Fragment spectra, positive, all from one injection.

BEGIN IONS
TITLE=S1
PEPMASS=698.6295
85.1009 8 C6H13+
102.1276 100 C6H16N+
105.8693 3
158.9807 3
202.0773 16
221.0842 8
239.0950 10
295.1035 9
299.0615 4
314.2243 4
319.9400 4
334.8739 4
369.1231 9
370.1231 5
425.3278 6
601.5133 4
END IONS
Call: Best ion formula, uncertain: C42H84NO6+. A better scan would help confirm this. (p = 0.79). Eluted at 8.5 min. Energy setting: 23.

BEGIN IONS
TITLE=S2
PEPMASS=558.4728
202.0781 57
274.0137 16
316.9598 15
337.1139 20
369.2996 90 C22H41O4+
397.3319 100 C24H45O4+
425.3261 15
END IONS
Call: Ion C32H64NO6+, likely [M+NH4]+ of C32H60O6; structure open. (p = 0.97). Eluted at 8.5 min. Energy setting: 23.
Ranked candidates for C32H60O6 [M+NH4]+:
  2,2-bis(octanoyloxymethyl)butyl decanoate, CCCCCCCCCC(=O)OCC(CC)(COC(=O)CCCCCCC)COC(=O)CCCCCCC 0.08
  other 0.92

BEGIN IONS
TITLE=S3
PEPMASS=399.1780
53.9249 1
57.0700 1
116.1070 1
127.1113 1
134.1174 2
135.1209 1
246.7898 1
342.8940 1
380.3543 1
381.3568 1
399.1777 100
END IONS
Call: Best ion formula, uncertain: C21H28NaO6+. Another ion of the same compound would help confirm this. Eluted at 8.5 min. Energy setting: 23.

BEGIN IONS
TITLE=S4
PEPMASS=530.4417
166.0139 26
196.0144 33
211.8586 29
223.2625 29
266.1750 100 C15H24NO3+
369.2998 89 C22H41O4+
524.6518 33
END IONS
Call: Best ion formula, uncertain: C30H60NO6+. (p = 0.57). Eluted at 8.6 min. Energy setting: 23.

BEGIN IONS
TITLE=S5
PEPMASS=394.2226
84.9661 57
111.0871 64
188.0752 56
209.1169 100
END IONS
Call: Best ion formula, uncertain: C21H32NO6+. Eluted at 8.6 min. Energy setting: 23.

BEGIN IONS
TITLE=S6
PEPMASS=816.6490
184.0731 100 C5H15NO4P+
185.0769 8
816.6395 7 precursor
END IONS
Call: Tentatively the lipid PC 38:1 (C46H90NO8P, [M+H]+). (p = 0.60) The spectrum may be mixed. Eluted at 8.6 min. Energy setting: 23.

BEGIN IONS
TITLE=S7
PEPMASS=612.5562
68.9942 6
90.0826 6
102.1277 8
111.1472 7
357.0671 7
369.3008 19 C22H41O4+
397.3300 30 C24H45O4+
425.3625 100 C26H49O4+
438.3638 7
453.3936 77 C28H53O4+
515.0970 7
579.5253 8
END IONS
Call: Best ion formula, uncertain: C37H74NO5+. Likely class: Glycerolipids. (p = 0.76). Eluted at 8.6 min. Energy setting: 23.

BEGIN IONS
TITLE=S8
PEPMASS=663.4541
380.3525 30
381.3555 25
495.2659 21 C30H40O4P+
551.3281 79 C34H48O4P+
607.3905 100 C38H56O4P+ loss of C4H8
608.3939 5
645.6024 6
663.4534 32 precursor
END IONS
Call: [M+H]+ of C42H63O4P, probably Tris(2,4-di-tert-butylphenyl)phosphate, CC(C)(C)c1ccc(OP(=O)(Oc2ccc(C(C)(C)C)cc2C(C)(C)C)Oc2ccc(C(C)(C)C)cc2C(C)(C)C)c(C(C)(C)C)c1. Likely class: Organic phosphoric acids and derivatives. (p = 0.78). Eluted at 8.6 min. Energy setting: 23.
Ranked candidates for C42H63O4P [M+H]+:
  Tris(2,4-di-tert-butylphenyl)phosphate, CC(C)(C)c1ccc(OP(=O)(Oc2ccc(C(C)(C)C)cc2C(C)(C)C)Oc2ccc(C(C)(C)C)cc2C(C)(C)C)c(C(C)(C)C)c1 0.78
  other 0.22

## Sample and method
Source: Homo sapiens
MS platform: Thermo Orbitrap Exploris 240
Time: 24 hours post infection
Strain: HFF-hTERT fibroblasts
Material: cultured fibroblast cells
Treatment: mock infection
This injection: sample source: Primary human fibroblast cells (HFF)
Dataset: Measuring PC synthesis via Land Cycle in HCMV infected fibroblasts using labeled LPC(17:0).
